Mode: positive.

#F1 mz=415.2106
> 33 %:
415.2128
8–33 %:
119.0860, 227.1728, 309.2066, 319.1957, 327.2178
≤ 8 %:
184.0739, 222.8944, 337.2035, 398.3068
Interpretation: Fragments with one fitting formula: 119.0860 C9H11+. Retention time: 1.9 min.

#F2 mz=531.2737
> 33 %:
119.0853 [C9H11+], 531.2725 [precursor]
8–33 %:
133.0638 [C9H9O+]
≤ 8 %:
235.1462, 263.1271 [C15H19O4+], 307.1165 [C16H19O6+], 397.1984 [C24H29O5+], 411.1793 [C24H27O6+]
Interpretation: Ion formula probably C33H39O6+. This ion alone may not settle the call. Confidence 0.83. Retention time: 2.1 min.

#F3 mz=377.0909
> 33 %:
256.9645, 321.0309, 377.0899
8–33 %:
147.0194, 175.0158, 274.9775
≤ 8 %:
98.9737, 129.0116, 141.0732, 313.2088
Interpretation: Reads as iron adduct ion (FeC17H23NO5+). Confidence 0.82. Retention time: 2.2 min.

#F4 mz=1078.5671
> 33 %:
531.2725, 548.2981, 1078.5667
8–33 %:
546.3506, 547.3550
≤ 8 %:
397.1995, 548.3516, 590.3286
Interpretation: Ion formula probably C66H80NO12+. This ion alone may not settle the call. Some main peaks are unassigned, so the spectrum may be mixed. Retention time: 2.2 min.

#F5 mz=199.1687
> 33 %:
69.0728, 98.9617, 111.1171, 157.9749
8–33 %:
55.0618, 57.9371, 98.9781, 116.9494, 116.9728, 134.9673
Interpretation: Fragments with one fitting formula: 111.1171 C8H15+. Retention time: 1.7 min.

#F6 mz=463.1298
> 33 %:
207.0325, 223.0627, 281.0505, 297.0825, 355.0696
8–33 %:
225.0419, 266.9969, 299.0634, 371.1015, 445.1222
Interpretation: Precursor loses H2O to 445.1222. Retention time: 2.1 min.

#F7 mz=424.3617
> 33 %:
304.2176, 407.3388 [C22H47O6+ (loss of NH3)], 424.3638 [precursor]
8–33 %:
89.0607, 133.0857, 149.0242, 239.1477 [C10H23O6+], 303.2161, 322.2281, 407.2719
Interpretation: Likely Laureth-5, CCCCCCCCCCCCOCCOCCOCCOCCOCCO or a close isomer (C22H46O6, [M+NH4]+). Likely class: Organooxygen compounds. Confidence 0.70. Retention time: 1.9 min.
Structure candidates for C22H46O6 [M+NH4]+, most likely first: Laureth-5, CCCCCCCCCCCCOCCOCCOCCOCCOCCO, p=70% | CCCCCCCC(C)CCCOCCOCCOCCOCCOCCO, p=4% | CCCCCCC(C)CCCCOCCOCCOCCOCCOCCO, p=4% | not listed, p=22%

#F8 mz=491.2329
> 33 %:
229.0019 [C5H11O6P2+], 435.1696 [C19H33O7P2+ (loss of C4H8)]
8–33 %:
165.0305 [C5H10O4P+], 183.0417, 379.1066 [C15H25O7P2+], 491.2295 [precursor]
≤ 8 %:
117.0101
Interpretation: Ion formula probably C23H41O7P2+. Likely class: Benzene and substituted derivatives. Confidence 0.59. Retention time: 1.9 min.

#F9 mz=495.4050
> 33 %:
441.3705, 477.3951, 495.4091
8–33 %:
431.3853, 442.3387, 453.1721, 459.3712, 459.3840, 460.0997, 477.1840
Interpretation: Precursor loses H2O to 477.3951, 2 H2O to 459.3840. Retention time: 1.9 min.

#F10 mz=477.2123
> 33 %:
229.0023 [C5H11O6P2+], 435.1693 [C19H33O7P2+ (loss of C3H6)], 477.2183 [precursor]
8–33 %:
117.0091, 147.0193 [C5H8O3P+], 165.0311 [C5H10O4P+], 183.0412, 379.1092 [C15H25O7P2+ (loss of C7H14)]
≤ 8 %:
417.1658
Interpretation: Ion formula probably C22H39O7P2+. Likely class: Benzene and substituted derivatives. Confidence 0.74. Retention time: 1.7 min.

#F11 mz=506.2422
> 33 %:
321.0281 [C11H15O7P2+], 377.0909 [C15H23O7P2+], 433.1533 [C19H31O7P2+ (loss of C4H11N)], 489.2156 [C23H39O7P2+ (loss of NH3)]
8–33 %:
147.0200 [C5H8O3P+], 335.1757, 506.2389 [precursor]
≤ 8 %:
279.1135
Interpretation: Likely formula C23H38O7P2 ([M+NH4]+, ion C23H42NO7P2+). Confidence 0.81. Retention time: 2.2 min.
Structure candidates for C23H38O7P2 [M+NH4]+, most likely first: CC(C)(C)c1cc(C(C)(C)C)c(OP2OCC3(CO2)COP(=O)(O)OC3)c(C(C)(C)C)c1 (in silico), p=18% | not listed, p=82%

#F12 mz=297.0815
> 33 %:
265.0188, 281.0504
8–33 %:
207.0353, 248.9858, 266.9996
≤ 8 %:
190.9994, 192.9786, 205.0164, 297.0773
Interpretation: Reads as siloxane background ion. Confidence 0.95. Retention time: 2.2 min.

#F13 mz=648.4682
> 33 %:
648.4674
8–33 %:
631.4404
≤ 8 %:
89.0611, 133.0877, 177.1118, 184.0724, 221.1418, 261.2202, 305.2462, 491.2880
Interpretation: Tentative formulas, best first: C38H63N3NaO4+ 0.17. Precursor loses NH3 to 631.4404. Retention time: 1.6 min.

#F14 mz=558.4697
> 33 %:
281.2471 [C18H33O2+], 299.2584 [C18H35O3+], 317.2690 [C18H37O4+], 523.4351 [C32H59O5+ (loss of H2O + NH3)], 541.4449 [C32H61O6+ (loss of NH3)]
8–33 %:
263.2374 [C18H31O+], 357.0641, 505.4237 [C32H57O4+ (loss of 2 H2O + NH3)], 523.1176, 558.4670 [precursor]
Interpretation: Ion formula probably C32H64NO6+. Confidence 0.89. Retention time: 1.8 min.

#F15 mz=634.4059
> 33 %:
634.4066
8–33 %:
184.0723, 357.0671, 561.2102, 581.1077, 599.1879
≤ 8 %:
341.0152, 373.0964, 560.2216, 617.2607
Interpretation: Ion formula probably C32H61NO9P+. Retention time: 2.0 min.

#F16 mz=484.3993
> 33 %:
88.1124 [C5H14N+], 431.3460, 449.3705, 484.4025 [precursor]
8–33 %:
251.1972, 403.3594 [C27H47O2+ (loss of CH7NO3)], 413.3413 [C28H45O2+ (loss of H9NO3)], 467.3727 [C28H51O5+ (loss of NH3)]
≤ 8 %:
279.2329 [C18H31O2+], 389.3429 [C26H45O2+ (loss of C2H9NO3)]
Interpretation: Ion formula probably C28H54NO5+. Confidence 0.66. Retention time: 1.6 min.

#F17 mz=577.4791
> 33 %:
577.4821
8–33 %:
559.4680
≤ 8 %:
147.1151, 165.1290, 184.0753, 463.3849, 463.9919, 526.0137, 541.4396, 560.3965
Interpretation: Precursor loses H2O to 559.4680. Retention time: 1.8 min.

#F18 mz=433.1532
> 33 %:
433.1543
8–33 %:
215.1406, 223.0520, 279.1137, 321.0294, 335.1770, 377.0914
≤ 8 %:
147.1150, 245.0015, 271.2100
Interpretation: Precursor loses C4H8 to 377.0914, H3PO4 to 335.1770. Retention time: 2.1 min.

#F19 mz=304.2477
> 33 %:
69.0715, 111.1172 [C8H15+], 199.1689 [C12H23O2+]
8–33 %:
287.2218 [C16H31O4+ (loss of NH3)], 304.2492 [precursor]
≤ 8 %:
55.0565
Interpretation: Likely 2,2,4-Trimethyl-1,3-pentadienol diisobutyrate, CC(C)C(=O)OCC(C)(C)C(OC(=O)C(C)C)C(C)C (C16H30O4, [M+NH4]+). Likely class: Carboxylic acids and derivatives. Confidence 0.89. Retention time: 1.7 min.
Structure candidates for C16H30O4 [M+NH4]+, most likely first: 2,2,4-Trimethyl-1,3-pentadienol diisobutyrate, CC(C)C(=O)OCC(C)(C)C(OC(=O)C(C)C)C(C)C, p=89% | not listed, p=11%

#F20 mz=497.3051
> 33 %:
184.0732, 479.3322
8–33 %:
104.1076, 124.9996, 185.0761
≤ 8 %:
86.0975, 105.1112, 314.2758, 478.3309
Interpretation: Fragments with one fitting formula: 104.1076 C5H14NO+, 86.0975 C5H12N+. Commonly read as 104.1076 (choline), though other structures fit. Retention time: 1.7 min.

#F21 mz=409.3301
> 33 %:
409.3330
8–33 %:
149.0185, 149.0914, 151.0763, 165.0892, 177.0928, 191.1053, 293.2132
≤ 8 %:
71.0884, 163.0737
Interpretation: Ion formula probably C25H45O4+. A better scan would help confirm this. Retention time: 2.1 min.

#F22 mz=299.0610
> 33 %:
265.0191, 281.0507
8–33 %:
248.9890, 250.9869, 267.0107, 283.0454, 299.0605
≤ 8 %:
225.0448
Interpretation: Reads as siloxane background ion. Confidence 0.95. Retention time: 2.2 min.

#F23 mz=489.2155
> 33 %:
321.0287 [C11H15O7P2+], 377.0898 [C15H23O7P2+], 433.1509 [C19H31O7P2+ (loss of C4H8)], 489.2170 [precursor]
8–33 %:
147.0199 [C5H8O3P+]
≤ 8 %:
175.0144 [C6H8O4P+]
Interpretation: Ion formula probably C23H39O7P2+. This ion alone may not settle the call. Confidence 0.80. Retention time: 2.2 min.

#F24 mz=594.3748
> 33 %:
184.0728 [C5H15NO4P+], 594.3755 [precursor]
≤ 8 %:
104.1070 [C5H14NO+], 478.2600, 534.2858
Interpretation: Tentatively the lipid PC 21:1;O (C29H56NO9P, [M+H]+). Confidence 0.52. Retention time: 1.7 min.

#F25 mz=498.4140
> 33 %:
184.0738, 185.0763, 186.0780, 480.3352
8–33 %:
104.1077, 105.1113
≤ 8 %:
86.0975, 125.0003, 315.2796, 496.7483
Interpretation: Fragments with one fitting formula: 104.1077 C5H14NO+, 86.0975 C5H12N+. Commonly read as 104.1077 (choline), though other structures fit. Retention time: 1.6 min.

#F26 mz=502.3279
> 33 %:
443.2551 [C21H41NaO6P+ (loss of C3H9N)], 502.3296 [precursor]
8–33 %:
459.2501
≤ 8 %:
104.1067 [C5H14NO+], 331.0161, 359.2056, 425.1028, 461.2338, 485.3483
Interpretation: Tentatively the lipid LPC O-16:1 (C24H50NO6P, [M+Na]+). A better scan would help confirm this. Confidence 0.59. Retention time: 2.0 min.

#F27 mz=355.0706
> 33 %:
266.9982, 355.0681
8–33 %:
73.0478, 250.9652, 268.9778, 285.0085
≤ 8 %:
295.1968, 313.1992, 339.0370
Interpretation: Reads as siloxane background ion. Confidence 0.95. Retention time: 2.2 min.

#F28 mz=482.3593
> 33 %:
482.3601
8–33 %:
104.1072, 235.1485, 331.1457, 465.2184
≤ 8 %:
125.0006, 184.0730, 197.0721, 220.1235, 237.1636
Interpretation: Composition C24H53NO6P+; not identified further. Retention time: 1.9 min.

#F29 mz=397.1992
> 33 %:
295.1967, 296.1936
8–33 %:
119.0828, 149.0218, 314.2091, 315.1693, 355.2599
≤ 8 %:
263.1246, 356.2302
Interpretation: Ion formula probably C24H29O5+. The call may need more than this one scan. Some main peaks are unassigned, so the spectrum may be mixed. Retention time: 2.2 min.

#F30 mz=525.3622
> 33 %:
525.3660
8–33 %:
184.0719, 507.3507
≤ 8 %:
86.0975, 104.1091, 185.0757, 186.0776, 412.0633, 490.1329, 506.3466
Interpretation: Precursor loses H2O to 507.3507. Fragments with one fitting formula: 86.0975 C5H12N+. Retention time: 1.8 min.

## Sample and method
Study design: Plasma lipidomics of patients with metabolic syndrome across several clinic visits, compared with control subjects. Pooled plasma, experiment pools and lipid standards serve as quality controls.
Run type: pooled QC
Study: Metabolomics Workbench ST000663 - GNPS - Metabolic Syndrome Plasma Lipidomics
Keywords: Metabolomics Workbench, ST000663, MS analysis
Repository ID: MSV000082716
